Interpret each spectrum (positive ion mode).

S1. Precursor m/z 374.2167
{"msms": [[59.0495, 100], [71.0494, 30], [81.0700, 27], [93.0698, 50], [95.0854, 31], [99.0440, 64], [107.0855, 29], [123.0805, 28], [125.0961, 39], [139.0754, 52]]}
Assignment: Formula candidates: C18H32NO7+, score 0.75. The first would be C18H28O7 as [M+NH4]+. Under C18H32NO7+: fragments: 139.0754 C8H11O2+, 107.0855 C8H11+, 99.0440 C5H7O2+, 95.0854 C7H11+, 93.0698 C7H9+, 81.0700 C6H9+, 71.0494 C4H7O+, 59.0495 C3H7O+. RT 3.6 min.

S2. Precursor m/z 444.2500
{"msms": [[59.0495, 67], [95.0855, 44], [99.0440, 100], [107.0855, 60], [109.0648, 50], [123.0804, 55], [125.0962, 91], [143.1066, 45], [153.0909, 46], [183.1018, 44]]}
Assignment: Fragments with one fitting formula: 59.0495 C3H7O+. Formula candidates: C22H39NO6P+, score 0.22; C24H34N3O5+, score 0.15. RT 3.6 min.

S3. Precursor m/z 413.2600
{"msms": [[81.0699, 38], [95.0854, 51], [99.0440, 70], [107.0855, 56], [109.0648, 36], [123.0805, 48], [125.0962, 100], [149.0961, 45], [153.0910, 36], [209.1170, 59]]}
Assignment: Unassigned. RT 3.6 min.

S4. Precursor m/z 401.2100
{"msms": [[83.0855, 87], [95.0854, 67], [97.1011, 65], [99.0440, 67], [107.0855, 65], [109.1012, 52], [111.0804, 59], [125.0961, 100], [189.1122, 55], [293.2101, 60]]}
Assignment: Fragments with one fitting formula: 97.1011 C7H13+, 83.0855 C6H11+. Formula candidates: C19H33N2O5S+, score 0.08. RT 3.7 min.

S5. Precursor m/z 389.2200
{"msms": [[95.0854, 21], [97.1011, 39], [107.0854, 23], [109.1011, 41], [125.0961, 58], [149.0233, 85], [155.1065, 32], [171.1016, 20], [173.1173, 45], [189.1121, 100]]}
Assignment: Fragments with one fitting formula: 97.1011 C7H13+. RT 4.0 min.

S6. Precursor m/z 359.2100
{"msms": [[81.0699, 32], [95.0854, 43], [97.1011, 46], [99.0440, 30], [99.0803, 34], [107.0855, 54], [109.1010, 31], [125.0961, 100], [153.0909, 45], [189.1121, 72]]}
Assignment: Tentative composition C18H31O7+. This ion alone may not settle the call. Estimated probability 0.89. RT 4.0 min.
Assigned peaks: 81.0699 C6H9+ | 95.0854 C7H11+ | 97.1011 C7H13+ | 99.0440 C5H7O2+ | 99.0803 C6H11O+ | 107.0855 C8H11+ | 109.1010 C8H13+ | 153.0909 C9H13O2+ | 189.1121 C9H17O4+

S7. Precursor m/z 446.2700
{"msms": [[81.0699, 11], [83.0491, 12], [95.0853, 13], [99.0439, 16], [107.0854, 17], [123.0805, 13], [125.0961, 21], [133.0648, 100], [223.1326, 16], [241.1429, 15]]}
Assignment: Formula candidates: C22H40NO8+, score 0.10. RT 4.0 min.

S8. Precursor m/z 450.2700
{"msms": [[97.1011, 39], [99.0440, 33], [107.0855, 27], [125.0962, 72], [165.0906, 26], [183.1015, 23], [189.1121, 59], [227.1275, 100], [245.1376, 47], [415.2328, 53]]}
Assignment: Tentative composition C21H40NO9+. RT 4.0 min.
Assigned peaks: 97.1011 C7H13+ | 99.0440 C5H7O2+ | 107.0855 C8H11+ | 165.0906 C10H13O2+ | 183.1015 C10H15O3+ | 189.1121 C9H17O4+ | 227.1275 C12H19O4+ | 245.1376 C12H21O5+ | 415.2328 C21H35O8+ (H2O + NH3 lost)

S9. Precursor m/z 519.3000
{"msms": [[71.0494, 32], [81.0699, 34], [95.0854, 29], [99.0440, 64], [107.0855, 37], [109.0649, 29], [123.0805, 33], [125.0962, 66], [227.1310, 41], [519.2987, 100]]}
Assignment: Not annotated. RT 4.1 min.

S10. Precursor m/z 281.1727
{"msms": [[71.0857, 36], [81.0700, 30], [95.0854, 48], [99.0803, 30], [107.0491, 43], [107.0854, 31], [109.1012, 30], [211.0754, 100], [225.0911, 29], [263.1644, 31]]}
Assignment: Tentative composition C16H25O4+. Estimated probability 0.73. RT 4.1 min.
Assigned peaks: 71.0857 C5H11+ | 81.0700 C6H9+ | 95.0854 C7H11+ | 99.0803 C6H11O+ | 107.0491 C7H7O+ | 107.0854 C8H11+ | 109.1012 C8H13+ | 263.1644 C16H23O3+ (H2O lost)

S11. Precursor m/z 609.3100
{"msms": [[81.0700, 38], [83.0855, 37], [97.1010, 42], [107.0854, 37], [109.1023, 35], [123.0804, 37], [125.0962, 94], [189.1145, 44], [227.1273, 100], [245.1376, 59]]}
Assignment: Fragments with one fitting formula: 109.1023 C8H13+, 97.1010 C7H13+, 83.0855 C6H11+. RT 4.1 min.

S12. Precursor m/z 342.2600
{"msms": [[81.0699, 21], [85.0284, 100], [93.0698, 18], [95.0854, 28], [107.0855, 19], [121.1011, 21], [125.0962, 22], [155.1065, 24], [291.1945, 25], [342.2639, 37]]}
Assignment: Tentative composition C19H36NO4+. A better scan would help confirm this. Estimated probability 0.74. RT 4.1 min.
Assigned peaks: 81.0699 C6H9+ | 85.0284 C4H5O2+ | 93.0698 C7H9+ | 95.0854 C7H11+ | 107.0855 C8H11+ | 155.1065 C9H15O2+ | 342.2639 precursor

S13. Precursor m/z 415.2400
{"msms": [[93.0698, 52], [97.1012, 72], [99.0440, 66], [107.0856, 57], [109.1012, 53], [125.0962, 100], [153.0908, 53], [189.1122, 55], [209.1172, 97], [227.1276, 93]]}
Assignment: Fragments with one fitting formula: 97.1012 C7H13+. RT 4.3 min.

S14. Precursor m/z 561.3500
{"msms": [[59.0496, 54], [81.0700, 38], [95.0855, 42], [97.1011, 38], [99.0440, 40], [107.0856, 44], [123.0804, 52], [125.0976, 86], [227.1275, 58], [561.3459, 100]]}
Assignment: Fragments with one fitting formula: 97.1011 C7H13+, 59.0496 C3H7O+. RT 4.4 min.

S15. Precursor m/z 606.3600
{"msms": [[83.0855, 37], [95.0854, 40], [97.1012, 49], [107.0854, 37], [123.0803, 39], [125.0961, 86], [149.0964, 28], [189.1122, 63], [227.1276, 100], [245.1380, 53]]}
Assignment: Fragments with one fitting formula: 97.1012 C7H13+, 83.0855 C6H11+. RT 4.4 min.

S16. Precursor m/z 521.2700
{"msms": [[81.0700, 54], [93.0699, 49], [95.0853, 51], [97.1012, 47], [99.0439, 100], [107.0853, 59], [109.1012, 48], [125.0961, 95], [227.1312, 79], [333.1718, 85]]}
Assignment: Fragments with one fitting formula: 97.1012 C7H13+, 81.0700 C6H9+. RT 4.5 min.

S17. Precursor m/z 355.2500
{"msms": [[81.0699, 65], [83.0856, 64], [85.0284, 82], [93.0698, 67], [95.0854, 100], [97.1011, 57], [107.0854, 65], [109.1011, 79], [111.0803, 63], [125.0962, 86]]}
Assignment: Tentative composition C20H35O5+. Estimated probability 0.79. RT 4.5 min.
Assigned peaks: 81.0699 C6H9+ | 83.0856 C6H11+ | 85.0284 C4H5O2+ | 93.0698 C7H9+ | 95.0854 C7H11+ | 97.1011 C7H13+ | 107.0854 C8H11+ | 109.1011 C8H13+ | 111.0803 C7H11O+

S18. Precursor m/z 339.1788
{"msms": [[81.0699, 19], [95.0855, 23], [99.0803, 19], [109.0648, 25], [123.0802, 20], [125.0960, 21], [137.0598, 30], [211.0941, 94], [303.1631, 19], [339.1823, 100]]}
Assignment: No confident match or formula. RT 4.6 min.

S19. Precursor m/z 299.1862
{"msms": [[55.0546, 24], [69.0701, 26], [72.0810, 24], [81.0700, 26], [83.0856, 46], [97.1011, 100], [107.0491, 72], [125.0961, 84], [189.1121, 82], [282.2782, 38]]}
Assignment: Tentative composition C16H27O5+. Estimated probability 0.79. RT 4.6 min.
Assigned peaks: 55.0546 C4H7+ | 69.0701 C5H9+ | 81.0700 C6H9+ | 83.0856 C6H11+ | 97.1011 C7H13+ | 107.0491 C7H7O+ | 189.1121 C9H17O4+

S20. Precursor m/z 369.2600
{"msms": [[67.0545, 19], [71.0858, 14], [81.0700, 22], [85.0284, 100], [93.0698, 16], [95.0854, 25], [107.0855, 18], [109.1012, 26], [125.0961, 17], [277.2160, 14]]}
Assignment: Tentative composition C19H38NaO5+. Estimated probability 0.54. RT 4.6 min.
Assigned peaks: 67.0545 C5H7+ | 71.0858 C5H11+ | 81.0700 C6H9+ | 85.0284 C4H5O2+ | 93.0698 C7H9+ | 95.0854 C7H11+ | 107.0855 C8H11+ | 109.1012 C8H13+

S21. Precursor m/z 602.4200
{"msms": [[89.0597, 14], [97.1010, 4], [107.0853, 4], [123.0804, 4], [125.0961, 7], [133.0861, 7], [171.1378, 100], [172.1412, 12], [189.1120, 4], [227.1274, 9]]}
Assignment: Fragments with one fitting formula: 89.0597 C4H9O2+. Formula candidates: C39H56NO4+, score 0.13. RT 4.6 min.

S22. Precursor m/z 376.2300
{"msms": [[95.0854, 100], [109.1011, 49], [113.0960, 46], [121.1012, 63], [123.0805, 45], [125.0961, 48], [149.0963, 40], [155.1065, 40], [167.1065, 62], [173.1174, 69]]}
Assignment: Tentative composition C18H34NO7+. Estimated probability 0.82. RT 4.7 min.
Assigned peaks: 95.0854 C7H11+ | 109.1011 C8H13+ | 113.0960 C7H13O+ | 149.0963 C10H13O+ | 155.1065 C9H15O2+ | 167.1065 C10H15O2+ | 173.1174 C9H17O3+

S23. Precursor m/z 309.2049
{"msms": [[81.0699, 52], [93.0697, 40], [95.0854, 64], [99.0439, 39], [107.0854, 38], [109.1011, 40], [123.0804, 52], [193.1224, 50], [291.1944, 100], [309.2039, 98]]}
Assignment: A weak lead: FA 18:4;O2, C18H28O4, [M+H]+. Estimated probability 0.57. RT 4.7 min.
Assigned peaks: 81.0699 C6H9+ | 93.0697 C7H9+ | 95.0854 C7H11+ | 99.0439 C5H7O2+ | 107.0854 C8H11+ | 109.1011 C8H13+ | 193.1224 C12H17O2+ | 291.1944 C18H27O3+ (H2O lost) | 309.2039 precursor

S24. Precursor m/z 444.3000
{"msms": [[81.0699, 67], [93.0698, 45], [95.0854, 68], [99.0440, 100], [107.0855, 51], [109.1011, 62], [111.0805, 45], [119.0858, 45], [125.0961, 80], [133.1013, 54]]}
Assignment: Fragments with one fitting formula: 133.1013 C10H13+, 119.0858 C9H11+. Formula candidates: C29H38N3O+, score 0.20. RT 4.8 min.

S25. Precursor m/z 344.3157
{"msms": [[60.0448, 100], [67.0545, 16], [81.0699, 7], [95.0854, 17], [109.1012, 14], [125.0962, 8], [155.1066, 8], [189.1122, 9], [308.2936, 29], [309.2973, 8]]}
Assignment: Likely formula C20H41NO3 ([M+H]+, ion C20H42NO3+). A better scan would help confirm this. Estimated probability 0.92. RT 4.8 min.
Assigned peaks: 60.0448 C2H6NO+ | 67.0545 C5H7+ | 81.0699 C6H9+ | 95.0854 C7H11+ | 109.1012 C8H13+ | 155.1066 C9H15O2+ | 308.2936 C20H38NO+ (2 H2O lost)

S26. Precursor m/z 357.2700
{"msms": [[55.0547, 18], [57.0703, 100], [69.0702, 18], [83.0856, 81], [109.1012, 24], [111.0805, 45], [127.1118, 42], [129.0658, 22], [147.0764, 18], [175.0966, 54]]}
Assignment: Fragments with one fitting formula: 83.0856 C6H11+, 69.0702 C5H9+, 57.0703 C4H9+, 55.0547 C4H7+. RT 4.8 min.

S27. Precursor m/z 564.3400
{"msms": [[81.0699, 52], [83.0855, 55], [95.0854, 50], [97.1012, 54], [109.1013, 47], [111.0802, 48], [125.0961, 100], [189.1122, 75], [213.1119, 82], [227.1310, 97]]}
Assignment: Fragments with one fitting formula: 109.1013 C8H13+, 97.1012 C7H13+, 83.0855 C6H11+. RT 4.9 min.

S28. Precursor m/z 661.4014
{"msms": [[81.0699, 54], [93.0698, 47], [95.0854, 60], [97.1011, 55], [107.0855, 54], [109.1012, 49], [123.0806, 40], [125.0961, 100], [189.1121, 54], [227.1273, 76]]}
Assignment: Tentative composition C29H62N2O12P+. This ion alone may not settle the call. Estimated probability 0.55. RT 5.1 min.
Assigned peaks: 81.0699 C6H9+ | 93.0698 C7H9+ | 95.0854 C7H11+ | 97.1011 C7H13+ | 107.0855 C8H11+ | 109.1012 C8H13+ | 189.1121 C9H17O4+ | 227.1273 C12H19O4+

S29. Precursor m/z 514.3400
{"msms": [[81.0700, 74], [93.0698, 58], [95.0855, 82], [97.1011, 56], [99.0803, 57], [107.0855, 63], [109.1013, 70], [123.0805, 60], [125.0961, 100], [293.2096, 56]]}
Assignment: Tentative composition C27H48NO8+. Estimated probability 0.81. RT 5.1 min.
Assigned peaks: 81.0700 C6H9+ | 93.0698 C7H9+ | 95.0855 C7H11+ | 97.1011 C7H13+ | 99.0803 C6H11O+ | 107.0855 C8H11+ | 109.1013 C8H13+ | 293.2096 C18H29O3+

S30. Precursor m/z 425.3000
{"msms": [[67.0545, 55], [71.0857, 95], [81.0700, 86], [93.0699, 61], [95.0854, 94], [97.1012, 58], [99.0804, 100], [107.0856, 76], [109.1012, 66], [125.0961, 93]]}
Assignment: Likely formula C21H45O6P ([M+H]+, ion C21H46O6P+). A better scan would help confirm this. Estimated probability 0.72. RT 5.1 min.
Assigned peaks: 67.0545 C5H7+ | 71.0857 C5H11+ | 81.0700 C6H9+ | 93.0699 C7H9+ | 95.0854 C7H11+ | 97.1012 C7H13+ | 99.0804 C6H11O+ | 107.0856 C8H11+ | 109.1012 C8H13+
Possible structures for C21H45O6P [M+H]+ (probability): CCCCCCCCCCCCCCCCOCC(O)COP(=O)(O)OCC (in silico), p=11% | other, p=89%

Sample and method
Source: Homo sapiens
Mass spectrometer: Q Exactive
Preparation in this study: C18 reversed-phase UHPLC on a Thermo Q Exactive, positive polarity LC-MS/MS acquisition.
Material: feces
Method: C18 RP-UHPLC, positive mode, Q Exactive
Title: ONR HumanStudy
